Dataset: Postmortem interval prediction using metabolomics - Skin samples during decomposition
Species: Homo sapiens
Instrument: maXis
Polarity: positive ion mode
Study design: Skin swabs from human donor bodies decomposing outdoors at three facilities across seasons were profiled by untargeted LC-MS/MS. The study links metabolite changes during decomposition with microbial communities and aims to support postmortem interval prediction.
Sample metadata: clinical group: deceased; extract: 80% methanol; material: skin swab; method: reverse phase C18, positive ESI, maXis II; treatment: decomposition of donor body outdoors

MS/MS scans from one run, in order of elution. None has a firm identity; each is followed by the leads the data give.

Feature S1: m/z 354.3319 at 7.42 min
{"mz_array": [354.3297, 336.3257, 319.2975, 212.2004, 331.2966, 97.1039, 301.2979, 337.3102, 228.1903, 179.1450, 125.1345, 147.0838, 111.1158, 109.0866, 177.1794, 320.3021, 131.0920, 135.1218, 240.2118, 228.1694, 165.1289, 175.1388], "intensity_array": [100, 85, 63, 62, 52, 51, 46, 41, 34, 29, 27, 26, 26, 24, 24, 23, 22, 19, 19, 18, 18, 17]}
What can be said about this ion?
Losses from the precursor: H2O + NH3 to 319.2975. Small ions: 111.1158 C8H15+. Formula candidates: C22H44NO2+ 0.23.

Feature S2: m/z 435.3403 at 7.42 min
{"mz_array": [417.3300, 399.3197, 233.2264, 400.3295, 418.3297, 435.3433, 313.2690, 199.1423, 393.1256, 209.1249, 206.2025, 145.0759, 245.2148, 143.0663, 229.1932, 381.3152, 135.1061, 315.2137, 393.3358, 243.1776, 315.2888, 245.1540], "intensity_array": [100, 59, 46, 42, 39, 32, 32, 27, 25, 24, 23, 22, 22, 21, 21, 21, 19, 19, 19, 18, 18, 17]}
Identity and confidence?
Losses from the precursor: H2O to 417.3300, 2 H2O to 399.3197. Formula candidates: C22H47N2O6+ 0.34.

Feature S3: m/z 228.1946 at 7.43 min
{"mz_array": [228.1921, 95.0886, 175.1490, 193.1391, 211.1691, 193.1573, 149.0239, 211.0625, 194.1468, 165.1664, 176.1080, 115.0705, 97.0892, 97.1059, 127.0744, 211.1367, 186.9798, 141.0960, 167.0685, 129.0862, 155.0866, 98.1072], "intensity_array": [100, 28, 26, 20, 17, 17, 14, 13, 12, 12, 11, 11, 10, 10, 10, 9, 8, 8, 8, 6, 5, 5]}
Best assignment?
Losses from the precursor: NH3 to 211.1691, H2O + NH3 to 193.1573.

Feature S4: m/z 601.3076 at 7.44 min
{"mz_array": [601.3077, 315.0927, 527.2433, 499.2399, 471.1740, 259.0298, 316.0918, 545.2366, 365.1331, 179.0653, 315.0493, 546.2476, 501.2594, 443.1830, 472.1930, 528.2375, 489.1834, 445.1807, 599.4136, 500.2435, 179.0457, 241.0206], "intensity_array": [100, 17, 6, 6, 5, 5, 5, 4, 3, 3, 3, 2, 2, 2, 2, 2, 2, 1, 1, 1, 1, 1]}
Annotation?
Composition C28H51NaO10P+; not identified further. This scan alone may not settle the call.

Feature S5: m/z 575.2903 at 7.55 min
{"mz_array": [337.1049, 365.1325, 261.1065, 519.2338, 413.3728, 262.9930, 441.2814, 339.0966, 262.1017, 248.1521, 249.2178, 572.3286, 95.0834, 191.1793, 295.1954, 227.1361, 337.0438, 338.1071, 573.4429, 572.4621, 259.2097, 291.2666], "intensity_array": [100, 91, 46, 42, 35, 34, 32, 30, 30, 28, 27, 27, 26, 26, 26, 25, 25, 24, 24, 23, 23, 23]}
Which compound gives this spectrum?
Losses from the precursor: C4H8 to 519.2338.

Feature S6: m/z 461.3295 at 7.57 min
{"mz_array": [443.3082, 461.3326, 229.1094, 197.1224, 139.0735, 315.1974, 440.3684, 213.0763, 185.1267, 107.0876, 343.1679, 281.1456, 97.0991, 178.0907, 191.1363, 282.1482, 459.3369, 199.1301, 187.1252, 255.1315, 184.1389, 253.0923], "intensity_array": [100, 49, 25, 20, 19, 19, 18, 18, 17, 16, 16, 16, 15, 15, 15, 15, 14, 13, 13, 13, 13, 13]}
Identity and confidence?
Ion formula probably C28H45O5+. This scan alone may not settle the call. Much of the strong signal is not assigned to this ion.

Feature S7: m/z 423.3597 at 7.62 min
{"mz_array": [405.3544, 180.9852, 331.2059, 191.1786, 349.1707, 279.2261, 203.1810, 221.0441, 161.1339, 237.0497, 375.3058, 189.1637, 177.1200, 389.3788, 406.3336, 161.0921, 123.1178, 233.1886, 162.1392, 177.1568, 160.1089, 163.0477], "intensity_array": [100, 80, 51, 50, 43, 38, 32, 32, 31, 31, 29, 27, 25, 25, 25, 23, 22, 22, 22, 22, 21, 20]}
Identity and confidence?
Ion formula probably C30H47O+. This ion alone may not settle the call. Much of the strong signal is not assigned to this ion.

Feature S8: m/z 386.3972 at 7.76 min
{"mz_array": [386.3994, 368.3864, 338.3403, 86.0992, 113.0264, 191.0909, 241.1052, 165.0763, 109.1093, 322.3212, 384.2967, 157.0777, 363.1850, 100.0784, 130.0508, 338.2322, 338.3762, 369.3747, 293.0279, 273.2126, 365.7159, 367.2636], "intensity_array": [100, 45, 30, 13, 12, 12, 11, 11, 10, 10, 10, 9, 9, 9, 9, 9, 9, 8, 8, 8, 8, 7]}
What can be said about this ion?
Ion formula probably C24H52NO2+.

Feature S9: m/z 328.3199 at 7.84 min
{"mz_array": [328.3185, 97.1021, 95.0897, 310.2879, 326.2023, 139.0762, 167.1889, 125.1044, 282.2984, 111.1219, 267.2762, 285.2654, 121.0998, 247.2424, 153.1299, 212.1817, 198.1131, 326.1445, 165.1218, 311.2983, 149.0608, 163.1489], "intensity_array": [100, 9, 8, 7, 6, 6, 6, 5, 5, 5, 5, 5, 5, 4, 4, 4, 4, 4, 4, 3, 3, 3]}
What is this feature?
Ion formula probably C20H42NO2+.

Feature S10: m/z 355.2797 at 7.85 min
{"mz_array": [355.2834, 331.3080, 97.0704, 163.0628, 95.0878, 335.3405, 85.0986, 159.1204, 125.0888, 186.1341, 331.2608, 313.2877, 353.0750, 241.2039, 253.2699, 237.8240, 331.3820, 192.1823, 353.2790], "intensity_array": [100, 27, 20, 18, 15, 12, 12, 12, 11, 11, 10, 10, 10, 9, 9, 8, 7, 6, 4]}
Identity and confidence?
Ion formula probably C21H39O4+. This scan alone may not settle the call.

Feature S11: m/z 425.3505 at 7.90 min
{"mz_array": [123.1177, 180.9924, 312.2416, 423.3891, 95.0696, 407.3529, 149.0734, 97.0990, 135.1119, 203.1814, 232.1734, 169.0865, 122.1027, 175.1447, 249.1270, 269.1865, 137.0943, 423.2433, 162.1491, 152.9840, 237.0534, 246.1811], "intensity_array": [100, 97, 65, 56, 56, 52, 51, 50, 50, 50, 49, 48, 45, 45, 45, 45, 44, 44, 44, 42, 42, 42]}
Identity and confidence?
Small ions: 162.1491 C8H20NO2+, 123.1177 C9H15+.

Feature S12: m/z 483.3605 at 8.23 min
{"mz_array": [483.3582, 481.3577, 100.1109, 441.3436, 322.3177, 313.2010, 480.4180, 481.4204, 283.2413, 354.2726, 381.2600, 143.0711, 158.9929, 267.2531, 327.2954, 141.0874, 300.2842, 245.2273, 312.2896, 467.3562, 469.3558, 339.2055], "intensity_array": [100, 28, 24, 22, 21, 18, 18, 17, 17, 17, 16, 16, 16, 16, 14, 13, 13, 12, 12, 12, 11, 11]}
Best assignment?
Small ions: 100.1109 C6H14N+.

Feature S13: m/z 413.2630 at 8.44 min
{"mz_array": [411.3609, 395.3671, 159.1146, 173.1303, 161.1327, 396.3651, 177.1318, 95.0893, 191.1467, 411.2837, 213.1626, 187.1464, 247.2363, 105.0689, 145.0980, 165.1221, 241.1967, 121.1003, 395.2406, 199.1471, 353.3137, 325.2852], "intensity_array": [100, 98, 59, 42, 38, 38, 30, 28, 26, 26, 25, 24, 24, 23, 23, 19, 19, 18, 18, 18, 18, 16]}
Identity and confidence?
Ion formula probably C24H38NaO4+. This scan alone may not settle the call.

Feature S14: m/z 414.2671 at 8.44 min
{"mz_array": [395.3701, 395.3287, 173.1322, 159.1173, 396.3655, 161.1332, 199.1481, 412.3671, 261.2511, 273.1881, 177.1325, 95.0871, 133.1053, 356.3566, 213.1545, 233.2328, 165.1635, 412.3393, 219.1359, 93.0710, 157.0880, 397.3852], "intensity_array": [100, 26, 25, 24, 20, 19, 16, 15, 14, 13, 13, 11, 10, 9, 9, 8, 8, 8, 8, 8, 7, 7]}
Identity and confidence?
Small ions: 161.1332 C12H17+, 159.1173 C12H15+, 95.0871 C7H11+, 93.0710 C7H9+.

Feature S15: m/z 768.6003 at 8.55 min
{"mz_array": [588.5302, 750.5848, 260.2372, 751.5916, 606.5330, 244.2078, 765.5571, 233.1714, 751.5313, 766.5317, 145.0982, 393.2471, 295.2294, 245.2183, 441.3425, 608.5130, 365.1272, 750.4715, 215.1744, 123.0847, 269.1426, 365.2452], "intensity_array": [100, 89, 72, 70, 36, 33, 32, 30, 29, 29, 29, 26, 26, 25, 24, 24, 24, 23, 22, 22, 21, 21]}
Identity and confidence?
Ion formula probably C44H82NO9+. This scan alone may not settle the call.
Peaks: 750.5848 C44H80NO8+ loss of H2O; 608.5130 C33H70NO8+; 606.5330 C34H72NO7+; 588.5302 C38H70NO3+; 393.2471 C19H37O8+; 365.2452 C25H33O2+; 260.2372 C18H30N+; 244.2078 C17H26N+
